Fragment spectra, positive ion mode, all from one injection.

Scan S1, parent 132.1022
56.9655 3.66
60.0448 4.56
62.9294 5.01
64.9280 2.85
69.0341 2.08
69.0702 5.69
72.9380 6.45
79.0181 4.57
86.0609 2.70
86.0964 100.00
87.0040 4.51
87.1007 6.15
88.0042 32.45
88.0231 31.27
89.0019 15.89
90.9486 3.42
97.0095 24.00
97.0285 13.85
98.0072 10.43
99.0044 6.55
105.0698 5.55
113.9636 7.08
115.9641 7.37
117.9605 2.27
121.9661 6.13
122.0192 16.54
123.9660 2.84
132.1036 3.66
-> C6H14NO2+; most likely C6H13NO2 as [M+H]+. No structure assigned. Some main peaks are unassigned, so the spectrum may be mixed. Eluted at 4.2 min.

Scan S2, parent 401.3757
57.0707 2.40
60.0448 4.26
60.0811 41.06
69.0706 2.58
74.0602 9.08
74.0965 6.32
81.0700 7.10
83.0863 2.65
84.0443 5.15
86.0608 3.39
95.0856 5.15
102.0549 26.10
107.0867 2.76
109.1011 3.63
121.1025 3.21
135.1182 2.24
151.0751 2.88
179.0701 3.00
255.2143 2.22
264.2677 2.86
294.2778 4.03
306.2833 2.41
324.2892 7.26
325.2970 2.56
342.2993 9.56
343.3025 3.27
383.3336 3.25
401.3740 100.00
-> Small ions: 109.1011 C8H13+, 102.0549 C4H8NO2+, 95.0856 C7H11+, 86.0608 C4H8NO+, 84.0443 C4H6NO+, 83.0863 C6H11+, 81.0700 C6H9+, 74.0965 C4H12N+, 74.0602 C3H8NO+, 69.0706 C5H9+, 60.0811 C3H10N+, 60.0448 C2H6NO+, 57.0707 C4H9+. Eluted at 4.9 min.

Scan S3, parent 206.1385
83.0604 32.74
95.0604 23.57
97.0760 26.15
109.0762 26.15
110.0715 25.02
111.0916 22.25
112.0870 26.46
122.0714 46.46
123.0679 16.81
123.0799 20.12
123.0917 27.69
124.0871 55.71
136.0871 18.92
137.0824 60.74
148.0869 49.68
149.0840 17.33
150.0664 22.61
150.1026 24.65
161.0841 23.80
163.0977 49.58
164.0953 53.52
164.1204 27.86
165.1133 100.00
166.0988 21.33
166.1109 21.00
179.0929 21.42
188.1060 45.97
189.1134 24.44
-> Candidate ion formulas, none certain: C10H16N5+ 0.24. Small ions: 123.0917 C7H11N2+, 111.0916 C6H11N2+, 109.0762 C6H9N2+, 97.0760 C5H9N2+, 95.0604 C5H7N2+, 83.0604 C4H7N2+. Eluted at 5.9 min.

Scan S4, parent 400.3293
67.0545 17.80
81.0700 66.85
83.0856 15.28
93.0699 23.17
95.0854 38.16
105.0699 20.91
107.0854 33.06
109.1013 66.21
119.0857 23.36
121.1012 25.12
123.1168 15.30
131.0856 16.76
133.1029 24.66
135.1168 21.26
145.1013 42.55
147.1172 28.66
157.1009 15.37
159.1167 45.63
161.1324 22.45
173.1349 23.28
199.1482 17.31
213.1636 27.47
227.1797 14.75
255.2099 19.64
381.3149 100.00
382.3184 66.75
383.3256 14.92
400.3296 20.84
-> The ion is C27H43O2+. Likely class: Steroids and steroid derivatives. The selected precursor is its M+1 isotope peak. Eluted at 4.0 min.

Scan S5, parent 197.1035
56.0500 16.47 = C3H6N+
59.0608 24.01 = C2H7N2+
70.0654 38.65 = C4H8N+
72.0810 20.26 = C4H10N+
74.0967 20.19
83.0605 16.25 = C4H7N2+
85.0761 58.64 = C4H9N2+
87.0917 17.31 = C4H11N2+
97.0762 31.74 = C5H9N2+
110.0714 88.96 = C5H8N3+
111.0918 52.25 = C6H11N2+
112.0871 70.90 = C5H10N3+
113.0824 42.94 = C4H9N4+
113.1073 25.10 = C6H13N2+
114.1029 25.42 = C5H12N3+
137.0824 86.67 = C6H9N4+
138.1027 48.24 = C7H12N3+
139.1231 17.80
151.0978 62.35 = C7H11N4+
153.1155 46.80
155.0928 57.18 = C6H11N4O+
155.1312 16.60
158.0606 16.67
174.9953 18.60
179.0930 100.00 = C8H11N4O+
179.1318 25.59
181.1451 18.20
197.1062 22.66
-> Best ion formula, uncertain: C8H13N4O2+. Eluted at 6.0 min.

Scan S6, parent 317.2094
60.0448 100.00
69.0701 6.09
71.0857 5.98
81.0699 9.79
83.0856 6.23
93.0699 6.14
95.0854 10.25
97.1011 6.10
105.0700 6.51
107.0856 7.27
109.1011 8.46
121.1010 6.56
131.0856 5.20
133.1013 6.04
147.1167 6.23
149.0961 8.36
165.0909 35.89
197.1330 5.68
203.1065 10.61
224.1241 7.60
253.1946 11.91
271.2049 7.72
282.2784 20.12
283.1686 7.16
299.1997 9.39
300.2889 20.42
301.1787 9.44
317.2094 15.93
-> The ion is C18H30NaO3+. This ion alone may not settle the call. Some main peaks are unassigned, so the spectrum may be mixed. Eluted at 4.9 min.

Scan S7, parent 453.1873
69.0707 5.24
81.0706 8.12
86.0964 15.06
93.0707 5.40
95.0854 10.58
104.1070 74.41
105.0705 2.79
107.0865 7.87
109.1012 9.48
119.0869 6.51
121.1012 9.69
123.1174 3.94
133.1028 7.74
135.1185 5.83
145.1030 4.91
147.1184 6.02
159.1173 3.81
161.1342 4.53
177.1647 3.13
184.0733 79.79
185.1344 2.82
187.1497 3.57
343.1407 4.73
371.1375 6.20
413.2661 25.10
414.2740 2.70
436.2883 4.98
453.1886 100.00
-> Small ions: 121.1012 C9H13+, 109.1012 C8H13+, 107.0865 C8H11+, 104.1070 C5H14NO+, 95.0854 C7H11+, 93.0707 C7H9+, 86.0964 C5H12N+, 81.0706 C6H9+, 69.0707 C5H9+. Often a marker: 104.1070 (choline); isomers are possible. Eluted at 4.7 min.

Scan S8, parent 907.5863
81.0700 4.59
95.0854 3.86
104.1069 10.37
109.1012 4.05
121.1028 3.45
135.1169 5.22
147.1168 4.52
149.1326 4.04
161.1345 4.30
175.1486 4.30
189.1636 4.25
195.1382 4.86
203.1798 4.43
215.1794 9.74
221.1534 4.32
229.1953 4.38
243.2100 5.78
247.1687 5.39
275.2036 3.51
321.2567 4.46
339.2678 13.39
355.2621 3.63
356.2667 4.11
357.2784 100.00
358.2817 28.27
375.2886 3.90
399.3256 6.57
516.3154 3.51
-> Small ions: 135.1169 C10H15+, 104.1069 C5H14NO+. Eluted at 5.1 min.

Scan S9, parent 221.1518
59.0608 20.78 = C2H7N2+
70.0654 23.12 = C4H8N+
83.0605 17.14 = C4H7N2+
85.0760 29.47 = C4H9N2+
95.0606 16.02 = C5H7N2+
97.0761 30.03 = C5H9N2+
109.0761 19.91 = C6H9N2+
110.0714 35.25 = C5H8N3+
111.0917 45.36 = C6H11N2+
112.0870 100.00 = C5H10N3+
122.0714 21.50 = C6H8N3+
124.0870 22.99 = C6H10N3+
136.0871 37.79 = C7H10N3+
137.0821 24.73 = C6H9N4+
137.1092 15.31
138.1027 56.15 = C7H12N3+
151.0975 17.32 = C7H11N4+
157.0079 21.03
162.1046 19.98
163.0998 25.22
164.1181 25.39 = C9H14N3+
177.1135 26.22
178.1089 19.24 = C8H12N5+
179.0926 25.22
179.1289 34.06 = C9H15N4+
204.1246 14.62 = C10H14N5+
205.1479 15.49
221.1514 32.20 = C10H17N6+ precursor
-> C10H17N6+; most likely C10H16N6 as [M+H]+. No structure assigned. Eluted at 6.0 min.

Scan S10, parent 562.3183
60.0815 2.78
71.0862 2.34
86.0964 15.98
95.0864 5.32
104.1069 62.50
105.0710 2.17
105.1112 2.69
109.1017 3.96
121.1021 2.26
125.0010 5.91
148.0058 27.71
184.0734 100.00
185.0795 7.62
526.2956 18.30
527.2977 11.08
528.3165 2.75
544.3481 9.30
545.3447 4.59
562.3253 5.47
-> Precursor loses 2 H2O to 526.2956. Small ions: 104.1069 C5H14NO+, 95.0864 C7H11+, 86.0964 C5H12N+. Often a marker: 104.1069 (choline); isomers are possible. Eluted at 4.7 min.

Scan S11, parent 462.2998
67.0544 13.66 = C5H7+
69.0703 8.85 = C5H9+
79.0551 5.74 = C6H7+
81.0699 23.49 = C6H9+
93.0700 10.84 = C7H9+
95.0855 21.48 = C7H11+
107.0865 8.09 = C8H11+
109.1010 13.24 = C8H13+
121.1012 12.02 = C9H13+
123.1182 5.74
126.0220 13.10
133.1027 7.20
135.1170 10.08 = C10H15+
147.1184 6.81
149.0961 100.00 = C10H13O+
150.1013 6.33
161.1343 5.49
165.0910 9.66 = C10H13O2+
201.1669 6.81
290.2833 41.19 = C20H36N+
291.2880 12.54
308.2939 52.59 = C20H38NO+
309.2971 17.11
371.3014 6.08
444.2862 23.18 = C23H43NO5P+
445.3001 7.79
447.3572 6.45
462.2982 32.35 = C23H45NO6P+ precursor
-> Best ion formula, uncertain: C23H45NO6P+. This ion alone may not settle the call. Eluted at 5.2 min.

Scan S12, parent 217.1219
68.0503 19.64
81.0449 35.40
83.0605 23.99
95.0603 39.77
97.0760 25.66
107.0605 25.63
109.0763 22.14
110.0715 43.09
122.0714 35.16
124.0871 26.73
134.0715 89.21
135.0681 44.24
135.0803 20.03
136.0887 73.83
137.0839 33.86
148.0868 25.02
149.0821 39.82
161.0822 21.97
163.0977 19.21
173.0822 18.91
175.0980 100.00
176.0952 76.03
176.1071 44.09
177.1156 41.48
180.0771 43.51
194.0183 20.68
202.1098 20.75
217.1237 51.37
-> Small ions: 109.0763 C6H9N2+, 97.0760 C5H9N2+, 95.0603 C5H7N2+, 83.0605 C4H7N2+, 81.0449 C4H5N2+, 68.0503 C4H6N+. Eluted at 6.2 min.

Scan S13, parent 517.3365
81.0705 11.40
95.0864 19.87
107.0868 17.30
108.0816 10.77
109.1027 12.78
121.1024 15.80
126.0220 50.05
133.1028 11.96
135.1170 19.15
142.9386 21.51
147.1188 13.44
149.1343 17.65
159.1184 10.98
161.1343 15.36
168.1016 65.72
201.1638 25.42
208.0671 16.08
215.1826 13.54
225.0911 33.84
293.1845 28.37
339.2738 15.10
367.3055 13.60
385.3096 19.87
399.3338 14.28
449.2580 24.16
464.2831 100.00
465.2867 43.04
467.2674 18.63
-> Small ions: 135.1170 C10H15+, 108.0816 C7H10N+, 95.0864 C7H11+, 81.0705 C6H9+. Eluted at 4.5 min.

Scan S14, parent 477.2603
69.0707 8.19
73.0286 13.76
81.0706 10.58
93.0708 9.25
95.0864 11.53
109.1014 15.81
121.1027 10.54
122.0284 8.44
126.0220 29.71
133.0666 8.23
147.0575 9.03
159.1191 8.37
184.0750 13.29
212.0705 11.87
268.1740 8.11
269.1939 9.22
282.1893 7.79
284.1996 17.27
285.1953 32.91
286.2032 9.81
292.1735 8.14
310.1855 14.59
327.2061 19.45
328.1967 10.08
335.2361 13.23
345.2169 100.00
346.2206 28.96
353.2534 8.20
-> Precursor loses C5H8O4 to 345.2169. Small ions: 109.1014 C8H13+, 95.0864 C7H11+, 93.0708 C7H9+, 81.0706 C6H9+, 73.0286 C3H5O2+, 69.0707 C5H9+. Eluted at 3.7 min.

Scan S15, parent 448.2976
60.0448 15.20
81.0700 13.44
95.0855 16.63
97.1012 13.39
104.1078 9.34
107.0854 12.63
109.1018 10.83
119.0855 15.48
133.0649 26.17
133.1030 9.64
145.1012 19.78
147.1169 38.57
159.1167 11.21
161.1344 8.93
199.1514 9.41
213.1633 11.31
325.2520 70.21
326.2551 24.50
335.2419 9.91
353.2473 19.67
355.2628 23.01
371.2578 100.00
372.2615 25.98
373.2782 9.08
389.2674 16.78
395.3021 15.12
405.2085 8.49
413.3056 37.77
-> Small ions: 159.1167 C12H15+, 147.1169 C11H15+, 145.1012 C11H13+, 119.0855 C9H11+, 109.1018 C8H13+, 107.0854 C8H11+, 104.1078 C5H14NO+, 97.1012 C7H13+, 95.0855 C7H11+, 81.0700 C6H9+, 60.0448 C2H6NO+. Eluted at 4.9 min.

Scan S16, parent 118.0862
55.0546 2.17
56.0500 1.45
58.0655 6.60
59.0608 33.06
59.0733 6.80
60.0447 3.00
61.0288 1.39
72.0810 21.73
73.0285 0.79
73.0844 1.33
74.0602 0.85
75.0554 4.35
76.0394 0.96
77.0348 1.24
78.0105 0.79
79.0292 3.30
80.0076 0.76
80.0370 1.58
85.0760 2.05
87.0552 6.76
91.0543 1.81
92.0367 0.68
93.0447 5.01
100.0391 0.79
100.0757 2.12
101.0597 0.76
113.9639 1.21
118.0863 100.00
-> The ion is C5H12NO2+. Eluted at 5.6 min.

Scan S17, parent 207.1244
59.0608 15.21 = C2H7N2+
70.0654 14.66 = C4H8N+
83.0604 27.34 = C4H7N2+
97.0760 22.42 = C5H9N2+
98.0713 13.56 = C4H8N3+
109.0761 15.94 = C6H9N2+
110.0714 13.65 = C5H8N3+
111.0917 19.68 = C6H11N2+
112.0870 16.06 = C5H10N3+
115.9641 18.49
122.0714 17.02 = C6H8N3+
123.0917 14.14 = C7H11N2+
124.0871 44.46 = C6H10N3+
125.0725 11.41
137.0824 16.59 = C6H9N4+
138.1028 13.65 = C7H12N3+
148.0869 37.08 = C8H10N3+
149.0725 15.86
149.0839 12.12 = C9H11NO+•
150.0661 38.11 = C7H8N3O+
150.1024 24.56 = C8H12N3+
161.0821 10.93 = C8H9N4+
163.0978 24.17 = C8H11N4+
164.1205 13.82
165.1134 100.00 = C8H13N4+
166.0970 33.79 = C8H12N3O+
166.1108 19.68 = C9H14N2O+•
207.1271 32.28
-> Best ion formula, uncertain: C10H15N4O+. Eluted at 5.7 min.

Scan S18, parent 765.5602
81.0699 6.06 = C6H9+
95.0855 7.21 = C7H11+
121.1012 8.33 = C9H13+
133.1028 5.51
135.1170 7.90 = C10H15+
145.1014 5.84 = C11H13+
147.1169 9.17 = C11H15+
149.1327 5.88 = C11H17+
159.1187 6.34
161.1325 8.02 = C12H17+
175.1504 7.81
201.1643 6.07 = C15H21+
215.1796 6.60 = C16H23+
247.1687 7.27 = C16H23O2+
261.1842 7.58 = C17H25O2+
309.2620 5.85
337.2519 20.08 = C24H33O+
338.2562 6.08
339.2670 9.12 = C24H35O+
355.2628 55.81 = C24H35O2+
356.2662 18.88
357.2784 100.00 = C24H37O2+
358.2821 20.47
373.2733 44.85 = C24H37O3+
374.2776 12.81
375.2142 12.28 = C22H31O5+
377.2306 6.46 = C22H33O5+
391.2832 8.98 = C24H39O4+
-> C48H77O7+; most likely C48H76O7 as [M+H]+. No structure assigned. Eluted at 4.8 min.
Chance of each structure: CC(CCC(=O)OC1CCC2(C)C(C1)CC(O)C1C2CCC2(C)C(C(C)CCC(=O)O)CCC12)C1CCC2C3C(=O)CC4CC(O)CCC4(C)C3CCC12C as [M+H]+, p=0.26; CC(CCC(=O)O)C1CCC2C3C(O)CC4CC(OC(=O)CCC(C)C5CCC6C7C(O)CC8CC(O)CCC8(C)C7CC(O)C56C)CCC4(C)C3CCC12C as [M+H-H2O]+, p=0.09; CC(CCC(=O)OC1CCC2(C)C(CCC3C2CC(O)C2(C)C(C(C)CCC(=O)O)CCC32)C1)C1CCC2C3CCC4CC(O)CCC4(C)C3CC(=O)C12C as [M+H]+, p=0.04; CC(CCC(=O)O)C1CCC2C3C(O)CC4CC(OC(=O)CCC(C)C5CCC6C7CCC8CC(O)CCC8(C)C7CC(=O)C56C)CCC4(C)C3CCC12C as [M+H]+ (in silico), p=0.03; other, p=0.58

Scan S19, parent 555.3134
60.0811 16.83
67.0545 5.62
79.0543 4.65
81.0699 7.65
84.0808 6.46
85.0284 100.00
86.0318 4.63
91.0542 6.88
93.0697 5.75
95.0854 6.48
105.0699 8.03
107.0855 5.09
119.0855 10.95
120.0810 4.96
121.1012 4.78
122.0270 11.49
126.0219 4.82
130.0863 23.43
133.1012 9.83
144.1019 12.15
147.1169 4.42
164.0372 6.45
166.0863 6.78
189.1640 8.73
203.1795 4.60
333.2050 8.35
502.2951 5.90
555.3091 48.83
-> Small ions: 133.1012 C10H13+, 119.0855 C9H11+, 107.0855 C8H11+, 105.0699 C8H9+, 95.0854 C7H11+, 93.0697 C7H9+, 91.0542 C7H7+, 85.0284 C4H5O2+, 84.0808 C5H10N+, 81.0699 C6H9+, 67.0545 C5H7+, 60.0811 C3H10N+. Often a marker: 85.0284 (the acylcarnitine marker); isomers are possible. Eluted at 4.4 min.

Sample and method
Organism: Mus musculus
Mass spectrometer: Q-Exactive
Preparation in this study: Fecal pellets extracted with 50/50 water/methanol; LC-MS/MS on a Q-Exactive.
Sample metadata: dose: 8 weeks; genotype: LDLR knockout; treatment: intermittent hypoxia (IHH); material: feces; extract: 50/50 water/methanol; medium: high-fat diet; time: collection 9; latitude and longitude as deposited: 32.84 N, 117.26 W; setting: In chamber; cage: 2
Dataset: Mouse Fecal Metabolites
Tags: Mouse, Fecal, Feces
